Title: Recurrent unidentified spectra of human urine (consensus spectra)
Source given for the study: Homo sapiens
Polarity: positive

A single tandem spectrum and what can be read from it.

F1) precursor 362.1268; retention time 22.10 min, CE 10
247.1327:9 265.1433:19[C15H21O4+ (H3NO3S lost)] 321.0630:22 327.0897:9[C15H19O6S+ (H2O + NH3 lost)] 339.0736:15 345.1002:100[C15H21O7S+ (NH3 lost)] 346.1035:11 362.1268:30[C15H24NO7S+ precursor]
Result: Likely formula C15H20O7S ([M+NH4]+, ion C15H24NO7S+). A better scan would help confirm this. Estimated probability 0.91.
Candidates for C15H20O7S [M+NH4]+, with the chance of each: gamma-CEHC sulfate, Cc1c(OS(=O)(=O)O)cc2c(c1C)OC(C)(CCC(=O)O)CC2, p=0.44; CC1(CCC(=O)O)CCc2cccc(CCOS(=O)(=O)O)c2O1, p=0.03; other, p=0.53
